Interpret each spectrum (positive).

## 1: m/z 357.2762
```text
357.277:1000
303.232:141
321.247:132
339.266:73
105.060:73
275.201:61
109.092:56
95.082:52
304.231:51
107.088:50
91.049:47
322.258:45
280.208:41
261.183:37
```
Precursor loses H2O to 339.266. No formula scored well. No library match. Observed at 18.1 min.

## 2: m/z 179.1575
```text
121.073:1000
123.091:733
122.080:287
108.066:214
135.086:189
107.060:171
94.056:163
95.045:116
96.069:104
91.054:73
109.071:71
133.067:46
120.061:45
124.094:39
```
No formula scored well. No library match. Observed at 18.3 min.

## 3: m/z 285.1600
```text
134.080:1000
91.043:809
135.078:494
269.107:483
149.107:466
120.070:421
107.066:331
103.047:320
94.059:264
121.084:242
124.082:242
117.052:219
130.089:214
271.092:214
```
Likely formula C17H20N2O2 ([M+H]+, ion C17H21N2O2+). Some main peaks are unassigned, so the spectrum may be mixed. Observed at 18.5 min.

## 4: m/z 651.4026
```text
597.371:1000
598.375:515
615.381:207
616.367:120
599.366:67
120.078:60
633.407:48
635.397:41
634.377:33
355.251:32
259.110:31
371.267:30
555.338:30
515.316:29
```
Precursor loses H2O + NH3 to 616.367, 2 H2O to 615.381, 3 H2O to 597.371. Candidate ion formulas, none certain: C38H55N2O7+ (score 0.15, explains 89%). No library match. Observed at 18.7 min.

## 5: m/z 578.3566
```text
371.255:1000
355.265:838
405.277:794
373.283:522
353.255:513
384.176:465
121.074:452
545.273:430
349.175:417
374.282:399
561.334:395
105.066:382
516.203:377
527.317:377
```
No formula scored well. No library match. Observed at 18.8 min.

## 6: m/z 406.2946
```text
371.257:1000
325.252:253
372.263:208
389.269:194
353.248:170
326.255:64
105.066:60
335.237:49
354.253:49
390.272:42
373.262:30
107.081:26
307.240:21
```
Tentatively 3,12-Diketocholanic acid, CC(CCC(=O)O)C1CCC2C3CCC4CC(=O)CCC4(C)C3CC(=O)C12C (C24H36O4, [M+NH4]+). Class: Steroids and steroid derivatives. Observed at 19.1 min.
Assigned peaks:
  325.252 = C23H33O+
  335.237 = C24H31O+
  353.248 = C24H33O2+
  371.257 = C24H35O3+
  389.269 = C24H37O4+
Ranked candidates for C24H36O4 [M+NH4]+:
  62% 3,12-Diketocholanic acid, CC(CCC(=O)O)C1CCC2C3CCC4CC(=O)CCC4(C)C3CC(=O)C12C
  8% 3,7-Diketocholanic acid, CC(CCC(=O)O)C1CCC2C3C(=O)CC4CC(=O)CCC4(C)C3CCC12C
  3% 3,6-Diketocholanic acid, CC(CCC(=O)O)C1CCC2C3CC(=O)C4CC(=O)CCC4(C)C3CCC12C
  3% 7,12-Dioxo-5beta-cholan-24-oic acid, CC(CCC(=O)O)C1CCC2C3C(=O)CC4CCCCC4(C)C3CC(=O)C12C
  24% none of these

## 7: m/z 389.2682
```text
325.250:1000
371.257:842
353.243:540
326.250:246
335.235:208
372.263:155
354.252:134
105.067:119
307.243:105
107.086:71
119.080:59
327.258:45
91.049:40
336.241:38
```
Ion formula probably C24H37O4+. This ion alone may not settle the call. Observed at 19.1 min.

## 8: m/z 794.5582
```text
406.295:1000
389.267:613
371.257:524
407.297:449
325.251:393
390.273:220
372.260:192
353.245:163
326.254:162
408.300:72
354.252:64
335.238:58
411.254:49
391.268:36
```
Tentatively 3,12-Diketocholanic acid, CC(CCC(=O)O)C1CCC2C3CCC4CC(=O)CCC4(C)C3CC(=O)C12C (C24H36O4, [2M+NH4]+). Class: Steroids and steroid derivatives. This ion alone may not settle the call. Observed at 19.1 min.
Assigned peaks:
  325.251 = C23H33O+
  335.238 = C24H31O+
  371.257 = C24H35O3+
  389.267 = C24H37O4+
  406.295 = C24H40NO4+
  411.254 = C26H35O4+

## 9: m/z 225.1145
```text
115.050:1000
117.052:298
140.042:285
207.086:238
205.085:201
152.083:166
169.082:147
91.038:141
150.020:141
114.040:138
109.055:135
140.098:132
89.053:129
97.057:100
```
By mass alone: 91.038 C3H7O3+. No formula scored well. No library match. Observed at 19.2 min.

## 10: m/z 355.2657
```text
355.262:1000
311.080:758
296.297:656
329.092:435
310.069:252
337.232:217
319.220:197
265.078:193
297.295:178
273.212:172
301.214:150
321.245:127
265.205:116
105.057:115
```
Ion formula probably C24H35O2+. May be an in-source fragment. Some main peaks are unassigned, so the spectrum may be mixed. Observed at 19.4 min.

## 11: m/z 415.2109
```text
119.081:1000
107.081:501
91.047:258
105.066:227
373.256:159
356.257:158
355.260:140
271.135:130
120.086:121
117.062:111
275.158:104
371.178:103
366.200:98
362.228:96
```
Ion formula probably C24H31O6+. Some main peaks are unassigned, so the spectrum may be mixed. Observed at 19.4 min.

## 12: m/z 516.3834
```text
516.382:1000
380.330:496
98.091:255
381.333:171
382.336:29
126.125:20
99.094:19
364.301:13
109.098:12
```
Ion formula probably C35H50NO2+. Class: Steroids and steroid derivatives. Observed at 19.6 min.
Assigned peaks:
  380.330 = C27H42N+
  516.382 = precursor
Ranked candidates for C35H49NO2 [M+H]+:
  8% CC1CCC2C(C)C3C(CC4C5CC=C6CC(OC(=O)Cc7ccccc7)CCC6(C)C5CCC43C)N2C1 (in silico)
  6% CC1CCC2C(C)C3CCC4C(CC5C4CC=C4CC(OC(=O)Cc6ccccc6)CCC45C)C3CN2C1 (in silico)
  86% none of these

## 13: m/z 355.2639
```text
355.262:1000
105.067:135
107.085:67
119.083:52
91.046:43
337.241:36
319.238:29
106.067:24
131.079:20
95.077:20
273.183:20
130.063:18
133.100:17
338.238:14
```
Precursor loses NH3 to 338.238. By mass alone: 107.085 C8H11+. No formula scored well. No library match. Observed at 19.8 min.

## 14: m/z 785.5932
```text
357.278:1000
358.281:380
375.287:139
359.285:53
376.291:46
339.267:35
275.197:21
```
Ion formula probably C48H81O8+. This scan alone may not settle the call. Observed at 19.8 min.
Assigned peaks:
  357.278 = C24H37O2+

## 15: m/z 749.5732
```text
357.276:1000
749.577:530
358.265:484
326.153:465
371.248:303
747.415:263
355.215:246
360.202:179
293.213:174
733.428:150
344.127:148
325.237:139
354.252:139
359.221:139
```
Ion formula probably C48H77O6+. Observed at 20.0 min.

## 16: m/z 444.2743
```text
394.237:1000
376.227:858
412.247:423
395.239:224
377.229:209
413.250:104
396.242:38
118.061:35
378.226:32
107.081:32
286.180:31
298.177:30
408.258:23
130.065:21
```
Likely formula C26H37NO5 ([M+H]+, ion C26H38NO5+). Observed at 20.1 min.
Assigned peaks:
  376.227 = C25H30NO2+
  394.237 = C25H32NO3+
  412.247 = C25H34NO4+
Ranked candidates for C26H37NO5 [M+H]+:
  17% Asperchalasin A, COC1C(C)=C(C)C2C(Cc3ccccc3)NC(=O)C2(O)C1C=CCC(C)C(O)C(C)O
  83% none of these

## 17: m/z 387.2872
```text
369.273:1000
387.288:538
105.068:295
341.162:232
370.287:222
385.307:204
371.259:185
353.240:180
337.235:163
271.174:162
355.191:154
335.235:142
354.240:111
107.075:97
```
Candidate ion formulas, none certain: C20H39N2O5+ (score 0.46, explains 36%). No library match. Observed at 20.3 min.

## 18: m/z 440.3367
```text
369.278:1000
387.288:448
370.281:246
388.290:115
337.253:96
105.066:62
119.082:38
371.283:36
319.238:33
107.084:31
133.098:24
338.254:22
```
No formula scored well. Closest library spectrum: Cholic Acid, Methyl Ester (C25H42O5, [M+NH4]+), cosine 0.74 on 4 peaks; too weak to name it. Observed at 20.3 min.

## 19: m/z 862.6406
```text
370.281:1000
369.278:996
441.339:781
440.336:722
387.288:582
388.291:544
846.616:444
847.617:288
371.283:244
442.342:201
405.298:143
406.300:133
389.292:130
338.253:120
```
Ion formula C50H88NO10+; adduct and structure open. Class: Steroids and steroid derivatives. This ion alone may not settle the call. Observed at 20.4 min.
Assigned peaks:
  338.253 = C16H36NO6+
  369.278 = C25H37O2+
  387.288 = C25H39O3+
  440.336 = C25H46NO5+
  441.339 = C29H45O3+
  846.616 = C49H84NO10+
  847.617 = C49H85NO10+•

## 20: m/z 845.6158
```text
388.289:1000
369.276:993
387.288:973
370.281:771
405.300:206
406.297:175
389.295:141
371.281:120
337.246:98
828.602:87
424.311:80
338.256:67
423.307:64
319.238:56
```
Ion formula probably C50H85O10+. This ion alone may not settle the call. Observed at 20.4 min.

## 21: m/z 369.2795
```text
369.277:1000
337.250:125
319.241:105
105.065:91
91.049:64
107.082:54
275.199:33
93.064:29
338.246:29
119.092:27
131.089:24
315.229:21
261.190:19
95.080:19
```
Ion formula C25H37O2+; adduct and structure open. Observed at 20.4 min.

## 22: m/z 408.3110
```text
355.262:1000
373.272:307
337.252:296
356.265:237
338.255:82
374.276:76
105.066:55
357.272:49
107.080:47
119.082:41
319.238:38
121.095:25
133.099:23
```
Ion formula probably C24H42NO4+. This spectrum alone may not be enough to confirm it. Observed at 20.5 min.
Assigned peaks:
  337.252 = C24H33O+
  355.262 = C24H35O2+
  373.272 = C24H37O3+
Ranked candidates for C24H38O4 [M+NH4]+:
  18% Apocholic acid, CC(CCC(=O)O)C1CCC2=C3CCC4CC(O)CCC4(C)C3CC(O)C21C
  82% none of these

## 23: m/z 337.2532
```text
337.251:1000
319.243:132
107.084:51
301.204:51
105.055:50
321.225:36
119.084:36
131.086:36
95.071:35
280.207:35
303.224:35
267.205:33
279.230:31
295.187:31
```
Precursor loses H2O to 319.243. By mass alone: 131.086 C10H11+, 105.055 C4H9O3+. No formula scored well. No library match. Observed at 20.5 min.

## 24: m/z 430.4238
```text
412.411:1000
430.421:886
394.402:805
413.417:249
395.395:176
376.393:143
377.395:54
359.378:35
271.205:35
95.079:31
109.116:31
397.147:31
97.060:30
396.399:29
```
Precursor loses H2O to 412.411, 2 H2O to 394.402, 3 H2O to 376.393. No formula scored well. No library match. Observed at 21.0 min.

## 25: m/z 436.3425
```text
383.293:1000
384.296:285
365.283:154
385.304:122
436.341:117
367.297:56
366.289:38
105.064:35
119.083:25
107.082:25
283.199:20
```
Candidate ion formulas, none certain: C26H46NO4+ (score 0.30, explains 33%). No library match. Observed at 21.1 min.

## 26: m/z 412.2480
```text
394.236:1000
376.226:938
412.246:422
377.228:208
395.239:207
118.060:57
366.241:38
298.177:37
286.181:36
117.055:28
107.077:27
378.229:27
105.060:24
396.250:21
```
Precursor loses H2O to 394.236, 2 H2O to 376.226. No formula scored well. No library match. Observed at 21.2 min.

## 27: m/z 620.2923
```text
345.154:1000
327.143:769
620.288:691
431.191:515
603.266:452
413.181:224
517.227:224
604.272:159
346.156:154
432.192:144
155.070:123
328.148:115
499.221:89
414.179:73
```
Tentatively CC1CC(=O)OC(C)CC(=O)OC(C)CC(=O)OC(C)CC(=O)OC(C)CC(=O)OC(C)CC(=O)OC(C)CC(=O)O1 (C28H42O14, [M+NH4]+). Observed at 21.4 min.
Assigned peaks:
  155.070 = C8H11O3+
  327.143 = C16H23O7+
  345.154 = C16H25O8+
  413.181 = C20H29O9+
  414.179 = C19H28NO9+
  431.191 = C20H31O10+
  517.227 = C24H37O12+
  603.266 = C28H43O14+
  620.288 = precursor
Ranked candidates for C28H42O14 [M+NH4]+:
  64% CC1CC(=O)OC(C)CC(=O)OC(C)CC(=O)OC(C)CC(=O)OC(C)CC(=O)OC(C)CC(=O)OC(C)CC(=O)O1
  4% CCC1OC(=O)C(CC)OC(=O)C(CC)OC(=O)C(CC)OC(=O)C(CC)OC(=O)C(CC)OC(=O)C(CC)OC1=O
  32% none of these

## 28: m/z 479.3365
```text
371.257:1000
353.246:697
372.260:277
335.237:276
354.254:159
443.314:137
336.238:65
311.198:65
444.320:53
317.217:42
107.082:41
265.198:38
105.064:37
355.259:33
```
Likely formula C28H46O6 ([M+H]+, ion C28H47O6+). Some main peaks are unassigned, so the spectrum may be mixed. Observed at 21.8 min.

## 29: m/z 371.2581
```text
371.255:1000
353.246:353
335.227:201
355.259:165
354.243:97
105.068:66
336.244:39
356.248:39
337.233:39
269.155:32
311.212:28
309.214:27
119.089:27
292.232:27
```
Precursor loses H2O to 353.246. No formula scored well. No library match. Observed at 21.9 min.

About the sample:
Organisms in the study include: Salinispora, Pseudomonas stutzeri, Pseudomonas plecoglossicida, Bacillus velezensis
Instrument: micrOTOF-Q II
Preparation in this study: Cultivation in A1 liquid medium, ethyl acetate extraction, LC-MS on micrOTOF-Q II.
Material: culture extract
Medium: A1 liquid medium
Extract: ethyl acetate
Data set: Dataset Creation from GNPS Molcular Networking - LOTE03
